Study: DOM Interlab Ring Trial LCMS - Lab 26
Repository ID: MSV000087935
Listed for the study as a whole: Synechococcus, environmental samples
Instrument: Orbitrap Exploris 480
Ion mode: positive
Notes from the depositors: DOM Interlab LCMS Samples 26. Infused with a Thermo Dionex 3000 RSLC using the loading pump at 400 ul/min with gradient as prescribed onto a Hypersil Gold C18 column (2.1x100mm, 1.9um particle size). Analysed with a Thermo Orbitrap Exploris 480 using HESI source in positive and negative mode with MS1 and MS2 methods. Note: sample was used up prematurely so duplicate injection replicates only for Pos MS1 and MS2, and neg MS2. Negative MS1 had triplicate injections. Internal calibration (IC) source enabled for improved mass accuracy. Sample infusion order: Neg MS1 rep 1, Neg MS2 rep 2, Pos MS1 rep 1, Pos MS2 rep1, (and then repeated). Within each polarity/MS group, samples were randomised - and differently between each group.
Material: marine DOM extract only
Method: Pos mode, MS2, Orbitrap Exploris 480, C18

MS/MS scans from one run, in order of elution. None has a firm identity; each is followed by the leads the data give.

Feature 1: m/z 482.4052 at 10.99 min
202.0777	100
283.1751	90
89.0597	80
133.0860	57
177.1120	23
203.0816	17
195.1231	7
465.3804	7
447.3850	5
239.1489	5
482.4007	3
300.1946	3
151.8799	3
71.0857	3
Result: Likely formula C25H52O7 ([M+NH4]+, ion C25H56NO7+). Class: Organooxygen compounds.
Peak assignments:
- 195.1231 C8H19O5+
- 239.1489 C10H23O6+
- 283.1751 C12H27O7+
- 482.4007 precursor
Possible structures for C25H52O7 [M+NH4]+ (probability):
- CCCCCCCCCCCCCOCCOCCOCCOCCOCCOCCO (0.17)
- CCCCCCCCCCCC(C)OCCOCCOCCOCCOCCOCCO (in silico) (0.06)
- not listed (0.77)

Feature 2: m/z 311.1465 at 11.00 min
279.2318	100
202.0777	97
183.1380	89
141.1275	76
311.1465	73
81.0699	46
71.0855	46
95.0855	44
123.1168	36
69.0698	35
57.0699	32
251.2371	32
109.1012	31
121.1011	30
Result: Tentative composition C14H24NaO6+. A better scan would help confirm this.
Peak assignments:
- 57.0699 C4H9+
- 69.0698 C5H9+
- 71.0855 C5H11+
- 81.0699 C6H9+
- 95.0855 C7H11+
- 109.1012 C8H13+
- 121.1011 C9H13+
- 123.1168 C9H15+
- 141.1275 C9H17O+
- 183.1380 C11H19O2+
- 311.1465 precursor

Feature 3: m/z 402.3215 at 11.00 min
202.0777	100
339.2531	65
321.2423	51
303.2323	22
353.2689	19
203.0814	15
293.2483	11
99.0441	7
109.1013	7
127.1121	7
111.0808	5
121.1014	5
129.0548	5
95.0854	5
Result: Likely formula C22H40O5 ([M+NH4]+, ion C22H44NO5+).
Peak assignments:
- 95.0854 C7H11+
- 99.0441 C5H7O2+
- 109.1013 C8H13+
- 111.0808 C7H11O+
- 121.1014 C9H13+
- 127.1121 C8H15O+
- 129.0548 C6H9O3+
- 293.2483 C19H33O2+
- 303.2323 C20H31O2+ loss of C2H13NO3
- 321.2423 C20H33O3+ loss of C2H11NO2
- 339.2531 C20H35O4+ loss of C2H9NO
- 353.2689 C21H37O4+ loss of CH7NO

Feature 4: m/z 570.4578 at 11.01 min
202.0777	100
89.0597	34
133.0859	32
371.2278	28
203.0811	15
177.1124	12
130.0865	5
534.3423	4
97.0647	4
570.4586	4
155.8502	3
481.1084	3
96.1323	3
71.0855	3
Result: Likely formula C29H60O9 ([M+NH4]+, ion C29H64NO9+).

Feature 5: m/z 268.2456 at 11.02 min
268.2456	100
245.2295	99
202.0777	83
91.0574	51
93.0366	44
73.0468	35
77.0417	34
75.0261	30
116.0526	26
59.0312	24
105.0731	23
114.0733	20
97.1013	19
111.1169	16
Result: No confident match or formula.

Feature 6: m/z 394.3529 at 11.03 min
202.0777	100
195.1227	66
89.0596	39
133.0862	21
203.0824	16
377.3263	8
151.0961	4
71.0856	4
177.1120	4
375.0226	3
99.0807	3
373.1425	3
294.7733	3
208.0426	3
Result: Likely formula C21H44O5 ([M+NH4]+, ion C21H48NO5+). Class: Organooxygen compounds.
Peak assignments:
- 71.0856 C5H11+
- 151.0961 C6H15O4+
- 195.1227 C8H19O5+
- 377.3263 C21H45O5+ loss of NH3
Possible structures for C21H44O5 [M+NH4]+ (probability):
- 2-[2-[2-(2-tridecoxyethoxy)ethoxy]ethoxy]ethanol, CCCCCCCCCCCCCOCCOCCOCCOCCO (0.18)
- CCCCCCCCCCCC(C)OCCOCCOCCOCCO (in silico) (0.03)
- not listed (0.79)

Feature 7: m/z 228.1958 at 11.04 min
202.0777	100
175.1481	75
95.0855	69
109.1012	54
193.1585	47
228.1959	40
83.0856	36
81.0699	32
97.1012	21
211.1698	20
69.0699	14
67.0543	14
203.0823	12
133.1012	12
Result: The ion is C13H26NO2+.
Peak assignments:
- 67.0543 C5H7+
- 69.0699 C5H9+
- 81.0699 C6H9+
- 83.0856 C6H11+
- 95.0855 C7H11+
- 97.1012 C7H13+
- 109.1012 C8H13+
- 133.1012 C10H13+ loss of C3H13NO2
- 175.1481 C13H19+ loss of 2 H2O + NH3
- 193.1585 C13H21O+ loss of H2O + NH3
- 211.1698 C13H23O2+ loss of NH3
- 228.1959 precursor

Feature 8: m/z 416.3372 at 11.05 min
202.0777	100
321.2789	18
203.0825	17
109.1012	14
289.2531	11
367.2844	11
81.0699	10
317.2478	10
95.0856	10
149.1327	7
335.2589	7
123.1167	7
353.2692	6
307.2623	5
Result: Likely formula C23H42O5 ([M+NH4]+, ion C23H46NO5+).
